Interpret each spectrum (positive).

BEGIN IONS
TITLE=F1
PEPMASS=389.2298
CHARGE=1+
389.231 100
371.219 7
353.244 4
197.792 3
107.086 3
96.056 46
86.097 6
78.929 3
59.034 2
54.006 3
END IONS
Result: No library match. Candidate ion formulas, none certain: C19H29N6O3+ (score 0.36, explains 50%). By mass alone: 107.086 C8H11+, 96.056 C4H6N3+. Observed at 199 s.

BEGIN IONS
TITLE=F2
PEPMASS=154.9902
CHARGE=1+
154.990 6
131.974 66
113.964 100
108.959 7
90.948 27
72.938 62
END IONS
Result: Likely inorganic or metal-containing ion. Observed at 198 s.

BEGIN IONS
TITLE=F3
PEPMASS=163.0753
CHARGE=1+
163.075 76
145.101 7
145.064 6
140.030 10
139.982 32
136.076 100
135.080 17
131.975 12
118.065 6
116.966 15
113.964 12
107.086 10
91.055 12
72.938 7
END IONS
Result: Composition C10H11O2+; not identified further. Much of the strong signal is not assigned to this ion. Observed at 198 s.

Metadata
Sample origin: Rattus norvegicus
Mass spectrometer: Q Exactive
Time: time point 3
Extract: methanol-water methanol-water (1:1)
Strain: Sprague Dawley
Method: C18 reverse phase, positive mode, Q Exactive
Treatment: prebiotic diet (GOS and polydextrose)
Latitude and longitude as deposited: 42.06 N, 87.67 W
Material: feces
Sleep: ad libitum
Study: ONR Primary - Stool and Plasma
Keywords: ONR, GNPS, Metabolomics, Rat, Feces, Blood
